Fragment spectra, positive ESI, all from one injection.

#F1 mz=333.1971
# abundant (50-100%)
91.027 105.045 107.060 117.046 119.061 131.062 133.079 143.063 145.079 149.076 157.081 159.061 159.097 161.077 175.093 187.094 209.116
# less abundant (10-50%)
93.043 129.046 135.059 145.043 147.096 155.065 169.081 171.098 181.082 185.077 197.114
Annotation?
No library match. No formula scored well. Fragments with one fitting formula: 107.060 C6H7N2+, 105.045 C6H5N2+. RT = 1.6 min

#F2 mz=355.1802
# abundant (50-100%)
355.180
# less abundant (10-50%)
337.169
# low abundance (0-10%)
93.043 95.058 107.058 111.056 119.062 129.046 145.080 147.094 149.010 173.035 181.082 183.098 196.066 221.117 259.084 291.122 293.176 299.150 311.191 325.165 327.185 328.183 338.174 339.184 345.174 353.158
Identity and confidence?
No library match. Formula candidates: C16H27N4O3S+ (45% of fragment height). Losses from the precursor: H2O to 337.169, CO to 327.185. RT = 1.6 min

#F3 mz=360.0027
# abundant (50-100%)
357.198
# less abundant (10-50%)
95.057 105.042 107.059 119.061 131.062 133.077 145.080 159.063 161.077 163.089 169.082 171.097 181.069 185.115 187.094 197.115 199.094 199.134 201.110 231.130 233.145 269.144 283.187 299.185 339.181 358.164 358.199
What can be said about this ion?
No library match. No formula scored well. RT = 1.4 min

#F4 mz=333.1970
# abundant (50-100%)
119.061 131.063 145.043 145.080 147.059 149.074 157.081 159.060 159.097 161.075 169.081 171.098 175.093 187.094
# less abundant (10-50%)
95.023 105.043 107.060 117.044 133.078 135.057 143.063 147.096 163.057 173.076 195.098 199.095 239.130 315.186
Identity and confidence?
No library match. No formula scored well. Losses from the precursor: H2O to 315.186. Fragments with one fitting formula: 117.044 C7H5N2+, 107.060 C6H7N2+. RT = 1.2 min

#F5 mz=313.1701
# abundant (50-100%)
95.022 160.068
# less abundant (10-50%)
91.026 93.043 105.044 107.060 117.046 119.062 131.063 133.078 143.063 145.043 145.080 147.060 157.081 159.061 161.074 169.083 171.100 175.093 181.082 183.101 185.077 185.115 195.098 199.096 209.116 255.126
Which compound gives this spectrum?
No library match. No formula scored well. Fragments with one fitting formula: 107.060 C6H7N2+. RT = 1.2 min

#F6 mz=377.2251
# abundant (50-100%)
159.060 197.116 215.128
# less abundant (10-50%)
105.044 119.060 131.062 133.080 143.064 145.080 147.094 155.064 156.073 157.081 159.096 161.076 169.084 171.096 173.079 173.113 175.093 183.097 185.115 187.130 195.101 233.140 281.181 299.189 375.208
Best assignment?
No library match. No formula scored well. Fragments with one fitting formula: 119.060 C7H7N2+, 105.044 C6H5N2+. RT = 1.6 min

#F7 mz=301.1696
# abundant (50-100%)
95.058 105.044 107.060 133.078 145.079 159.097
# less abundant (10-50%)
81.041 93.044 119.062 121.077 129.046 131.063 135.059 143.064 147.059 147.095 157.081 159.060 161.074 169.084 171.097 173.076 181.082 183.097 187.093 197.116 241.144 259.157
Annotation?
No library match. No formula scored well. Fragments with one fitting formula: 121.077 C7H9N2+, 107.060 C6H7N2+. RT = 1.6 min

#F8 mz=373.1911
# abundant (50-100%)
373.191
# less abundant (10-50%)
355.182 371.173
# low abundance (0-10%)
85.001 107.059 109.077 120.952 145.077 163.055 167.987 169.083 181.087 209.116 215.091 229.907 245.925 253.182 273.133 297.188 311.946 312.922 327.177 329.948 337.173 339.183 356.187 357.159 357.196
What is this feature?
Ion formula probably C24H25N2O2+. This scan alone may not settle the call. RT = 2.0 min

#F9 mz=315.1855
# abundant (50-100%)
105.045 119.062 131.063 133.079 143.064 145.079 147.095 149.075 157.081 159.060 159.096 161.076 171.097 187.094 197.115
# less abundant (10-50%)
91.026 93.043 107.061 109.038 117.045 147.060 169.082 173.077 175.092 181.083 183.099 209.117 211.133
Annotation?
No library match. No formula scored well. Fragments with one fitting formula: 105.045 C6H5N2+. RT = 1.3 min

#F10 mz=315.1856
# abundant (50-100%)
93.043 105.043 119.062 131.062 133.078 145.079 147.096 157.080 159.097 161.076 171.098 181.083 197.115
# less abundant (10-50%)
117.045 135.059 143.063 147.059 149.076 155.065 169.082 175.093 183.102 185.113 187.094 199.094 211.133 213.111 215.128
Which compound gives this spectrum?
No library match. No formula scored well. RT = 1.9 min

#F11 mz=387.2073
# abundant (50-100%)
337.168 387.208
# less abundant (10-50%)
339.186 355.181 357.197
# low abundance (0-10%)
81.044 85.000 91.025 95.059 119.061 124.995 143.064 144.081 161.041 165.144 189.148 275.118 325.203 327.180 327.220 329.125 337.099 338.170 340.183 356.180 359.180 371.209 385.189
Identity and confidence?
Ion formula probably C25H27N2O2+. RT = 2.1 min.
Annotated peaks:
- 81.044 = C4H5N2+
- 119.061 = C7H7N2+
- 144.081 = C10H10N+
- 275.118 = C18H15N2O+ (C7H12O lost)
- 339.186 = C24H23N2+ (CH4O2 lost)
- 355.181 = C24H23N2O+ (CH4O lost)
- 357.197 = C24H25N2O+ (CH2O lost)
- 387.208 = C25H27N2O2+ (precursor)

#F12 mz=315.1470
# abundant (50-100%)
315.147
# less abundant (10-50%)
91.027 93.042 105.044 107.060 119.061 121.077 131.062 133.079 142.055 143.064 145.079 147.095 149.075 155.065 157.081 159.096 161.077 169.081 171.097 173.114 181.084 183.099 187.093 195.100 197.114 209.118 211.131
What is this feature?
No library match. No formula scored well. Fragments with one fitting formula: 119.061 C7H7N2+. RT = 1.0 min

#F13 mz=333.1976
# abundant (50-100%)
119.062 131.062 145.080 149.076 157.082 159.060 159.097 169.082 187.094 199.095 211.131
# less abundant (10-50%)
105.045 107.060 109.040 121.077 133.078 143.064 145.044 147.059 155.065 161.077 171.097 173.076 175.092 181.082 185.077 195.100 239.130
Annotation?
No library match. No formula scored well. Fragments with one fitting formula: 109.040 C5H5N2O+, 107.060 C6H7N2+, 105.045 C6H5N2+. RT = 2.1 min

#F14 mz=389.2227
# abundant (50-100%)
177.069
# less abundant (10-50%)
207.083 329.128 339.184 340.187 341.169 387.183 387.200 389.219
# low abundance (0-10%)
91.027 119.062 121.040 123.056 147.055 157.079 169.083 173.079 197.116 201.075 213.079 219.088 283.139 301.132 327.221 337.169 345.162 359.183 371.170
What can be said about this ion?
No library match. Formula candidates: C17H33N4O4S+ (46% of fragment height). RT = 1.9 min

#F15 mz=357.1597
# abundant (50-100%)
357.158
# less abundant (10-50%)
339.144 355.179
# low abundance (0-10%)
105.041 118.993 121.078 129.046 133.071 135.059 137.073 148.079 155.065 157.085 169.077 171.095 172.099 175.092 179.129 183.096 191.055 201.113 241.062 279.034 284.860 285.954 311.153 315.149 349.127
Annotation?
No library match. No formula scored well. Losses from the precursor: C2H2O to 315.149, CH2O2 to 311.153. RT = 0.9 min

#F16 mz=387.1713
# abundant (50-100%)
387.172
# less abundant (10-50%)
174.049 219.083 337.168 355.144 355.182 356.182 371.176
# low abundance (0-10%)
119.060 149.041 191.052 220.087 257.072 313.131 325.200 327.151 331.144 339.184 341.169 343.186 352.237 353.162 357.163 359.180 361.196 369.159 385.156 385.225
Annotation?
Ion formula probably C24H23N2O3+. This ion alone may not settle the call. RT = 0.9 min

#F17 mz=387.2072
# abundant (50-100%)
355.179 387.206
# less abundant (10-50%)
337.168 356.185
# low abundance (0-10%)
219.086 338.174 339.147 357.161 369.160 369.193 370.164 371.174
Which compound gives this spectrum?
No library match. Formula candidates: C25H27N2O2+ (34% of fragment height); C17H31N4O4S+ (38% of fragment height). If right, neutral C25H26N2O2, [M+H]+. Under C25H27N2O2+: fragments: 357.161 C23H21N2O2+, 355.179 C24H23N2O+. Losses from the precursor: CH4O to 355.179. RT = 1.2 min

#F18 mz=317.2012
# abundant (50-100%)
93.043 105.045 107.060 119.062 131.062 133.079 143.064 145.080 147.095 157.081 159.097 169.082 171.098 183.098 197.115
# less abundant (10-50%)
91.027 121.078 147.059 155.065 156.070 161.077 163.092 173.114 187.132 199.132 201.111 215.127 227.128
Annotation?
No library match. No formula scored well. Fragments with one fitting formula: 107.060 C6H7N2+, 105.045 C6H5N2+. RT = 2.2 min

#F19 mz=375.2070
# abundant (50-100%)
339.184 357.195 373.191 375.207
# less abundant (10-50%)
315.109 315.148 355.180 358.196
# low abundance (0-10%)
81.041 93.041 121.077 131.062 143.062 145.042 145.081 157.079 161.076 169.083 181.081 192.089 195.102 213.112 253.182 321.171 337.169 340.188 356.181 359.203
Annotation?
Ion formula probably C24H27N2O2+. This scan alone may not settle the call. RT = 1.0 min.
Annotated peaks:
- 339.184 = C24H23N2+ (2 H2O lost)
- 357.195 = C24H25N2O+ (H2O lost)
- 375.207 = C24H27N2O2+ (precursor)

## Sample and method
Organism: Sarcophyton glaucum
MS platform: maXis
Sample metadata: strain: S. glaucum clade F; setting: Wonder Channel; method: C18 reverse phase, ESI positive, maXis; material: soft coral crude extract; latitude and longitude as deposited: 7.18 N, 134.36 E; extract: dichloromethane-methanol (1:1)
Title: Sarcophyton coral samples from Palau
